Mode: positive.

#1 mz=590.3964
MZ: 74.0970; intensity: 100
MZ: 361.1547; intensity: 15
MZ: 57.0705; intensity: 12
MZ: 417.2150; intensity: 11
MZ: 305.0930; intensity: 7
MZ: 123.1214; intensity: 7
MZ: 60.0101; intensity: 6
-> Low-mass fragments fit 74.0970 C4H12N+, 57.0705 C4H9+. Formula: undetermined. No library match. Retention 376 s.

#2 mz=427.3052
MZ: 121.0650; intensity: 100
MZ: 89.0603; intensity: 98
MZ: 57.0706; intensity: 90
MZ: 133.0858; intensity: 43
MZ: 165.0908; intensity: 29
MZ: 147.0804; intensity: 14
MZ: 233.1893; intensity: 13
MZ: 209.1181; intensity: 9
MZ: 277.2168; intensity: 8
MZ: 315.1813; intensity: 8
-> [M+H]+ of C24H42O6; best candidate, uncertain: CC(C)(C)CC(C)(C)c1ccc(OCCOCCOCCOCCOCCO)cc1. Class: Benzene and substituted derivatives. Retention 342 s.
Structure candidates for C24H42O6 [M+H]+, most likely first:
0.68 CC(C)(C)CC(C)(C)c1ccc(OCCOCCOCCOCCOCCO)cc1
0.32 other

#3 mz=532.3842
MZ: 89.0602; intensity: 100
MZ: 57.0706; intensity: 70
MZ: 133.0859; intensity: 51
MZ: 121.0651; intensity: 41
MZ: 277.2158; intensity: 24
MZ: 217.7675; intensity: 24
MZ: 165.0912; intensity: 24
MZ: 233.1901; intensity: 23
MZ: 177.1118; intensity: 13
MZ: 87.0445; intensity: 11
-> Likely CC(C)(C)CC(C)(C)c1ccc(OCCOCCOCCOCCOCCOCCOCCO)cc1 (C28H50O8, [M+NH4]+). Class: Benzene and substituted derivatives. Retention 341 s.
Structure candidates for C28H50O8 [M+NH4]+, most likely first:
0.77 CC(C)(C)CC(C)(C)c1ccc(OCCOCCOCCOCCOCCOCCOCCO)cc1
0.23 other

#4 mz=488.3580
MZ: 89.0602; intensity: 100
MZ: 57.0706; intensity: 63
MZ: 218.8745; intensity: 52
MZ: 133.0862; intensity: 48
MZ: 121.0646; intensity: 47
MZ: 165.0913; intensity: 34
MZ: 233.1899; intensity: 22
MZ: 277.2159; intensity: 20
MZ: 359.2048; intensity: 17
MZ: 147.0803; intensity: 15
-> Likely CC(C)(C)CC(C)(C)c1ccc(OCCOCCOCCOCCOCCOCCO)cc1 (C26H46O7, [M+NH4]+). Class: Benzene and substituted derivatives. Retention 342 s.
Structure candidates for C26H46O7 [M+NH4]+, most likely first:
0.76 CC(C)(C)CC(C)(C)c1ccc(OCCOCCOCCOCCOCCOCCO)cc1
0.24 other

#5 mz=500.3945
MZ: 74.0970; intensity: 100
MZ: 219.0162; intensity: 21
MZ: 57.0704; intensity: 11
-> Low-mass fragments fit 74.0970 C4H12N+, 57.0704 C4H9+. Ranked ion formulas (unconfirmed): C28H54NO6+ (85% of fragment height). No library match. Retention 343 s.

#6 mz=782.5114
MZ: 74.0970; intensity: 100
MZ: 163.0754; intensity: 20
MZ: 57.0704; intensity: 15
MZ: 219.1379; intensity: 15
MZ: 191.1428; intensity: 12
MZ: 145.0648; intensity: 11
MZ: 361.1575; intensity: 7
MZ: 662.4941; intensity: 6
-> Low-mass fragments fit 74.0970 C4H12N+, 57.0704 C4H9+. Formula: undetermined. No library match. Retention 393 s.

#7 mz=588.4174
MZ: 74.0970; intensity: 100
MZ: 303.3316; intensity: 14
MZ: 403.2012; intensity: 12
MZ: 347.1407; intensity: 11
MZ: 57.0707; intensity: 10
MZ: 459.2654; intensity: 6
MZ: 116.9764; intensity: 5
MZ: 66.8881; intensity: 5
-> Low-mass fragments fit 74.0970 C4H12N+. Ranked ion formulas (unconfirmed): C35H59NO4P+ (59% of fragment height). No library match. Retention 385 s.

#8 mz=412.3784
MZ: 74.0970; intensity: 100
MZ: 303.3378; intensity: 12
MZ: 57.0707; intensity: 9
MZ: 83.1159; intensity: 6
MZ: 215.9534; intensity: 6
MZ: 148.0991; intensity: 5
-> Tentative composition C25H50NO3+. Retention 358 s.

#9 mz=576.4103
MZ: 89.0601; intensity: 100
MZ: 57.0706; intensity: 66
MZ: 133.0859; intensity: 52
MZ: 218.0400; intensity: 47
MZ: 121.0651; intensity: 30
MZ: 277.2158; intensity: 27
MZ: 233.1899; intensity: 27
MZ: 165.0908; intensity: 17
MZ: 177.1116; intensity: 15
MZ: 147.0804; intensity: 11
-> [M+NH4]+ of C30H54O9; best candidate, uncertain: Anapoe-X-114, CC(C)(C)CC(C)(C)c1ccc(OCCOCCOCCOCCOCCOCCOCCOCCO)cc1. Retention 341 s.
Structure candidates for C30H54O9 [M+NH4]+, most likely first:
0.51 Anapoe-X-114, CC(C)(C)CC(C)(C)c1ccc(OCCOCCOCCOCCOCCOCCOCCOCCO)cc1
0.11 CCCCCCCCc1ccc(OCCOCCOCCOCCOCCOCCOCCOCCO)cc1
0.38 other

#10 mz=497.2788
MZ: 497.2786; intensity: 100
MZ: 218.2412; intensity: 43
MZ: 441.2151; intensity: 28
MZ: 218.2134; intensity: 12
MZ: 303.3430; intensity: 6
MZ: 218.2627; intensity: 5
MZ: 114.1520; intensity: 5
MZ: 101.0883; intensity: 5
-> Tentative composition C24H41N4O5S+. This scan alone may not settle the call. Retention 403 s.

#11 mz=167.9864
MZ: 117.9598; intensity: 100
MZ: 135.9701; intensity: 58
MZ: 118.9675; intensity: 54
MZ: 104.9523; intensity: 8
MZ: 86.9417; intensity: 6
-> Reads as inorganic or metal-containing ion. Retention 494 s.

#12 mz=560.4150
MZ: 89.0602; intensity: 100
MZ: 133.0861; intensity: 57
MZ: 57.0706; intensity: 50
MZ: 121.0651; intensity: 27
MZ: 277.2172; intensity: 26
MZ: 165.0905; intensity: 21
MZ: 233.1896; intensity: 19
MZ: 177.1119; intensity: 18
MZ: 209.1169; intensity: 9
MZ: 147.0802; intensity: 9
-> [M+NH4]+ of C30H54O8; best candidate, uncertain: CCOCCOCCOCCOCCOCCOCCOCCOc1ccc(C(C)(C)CC(C)(C)C)cc1. Class: Benzene and substituted derivatives. Retention 341 s.
Structure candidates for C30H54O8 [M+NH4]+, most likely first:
0.56 CCOCCOCCOCCOCCOCCOCCOCCOc1ccc(C(C)(C)CC(C)(C)C)cc1
0.44 other

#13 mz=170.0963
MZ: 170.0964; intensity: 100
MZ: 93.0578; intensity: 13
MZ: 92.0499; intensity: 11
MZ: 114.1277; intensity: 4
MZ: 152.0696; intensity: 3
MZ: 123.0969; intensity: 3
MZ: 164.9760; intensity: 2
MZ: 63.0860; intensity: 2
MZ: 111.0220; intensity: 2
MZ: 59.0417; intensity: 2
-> Mass differences fit C3H9N to 111.0220, C6H6 to 92.0499. Ion formula C12H12N+; adduct and structure open. Class: Benzene and substituted derivatives. This scan alone may not settle the call. Retention 389 s.

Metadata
The study covers: Botrytis cinerea, Bacillus subtilis
Mass spectrometer: Q Exactive HF
Preparation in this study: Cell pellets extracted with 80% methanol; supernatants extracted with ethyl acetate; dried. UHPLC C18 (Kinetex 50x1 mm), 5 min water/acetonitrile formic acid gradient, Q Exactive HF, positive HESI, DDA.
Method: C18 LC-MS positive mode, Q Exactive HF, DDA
Data set: Botrytis-Bacillus - Interaction
Tags: Biofilm, microbial ecology, Un-targeted Metabolomics
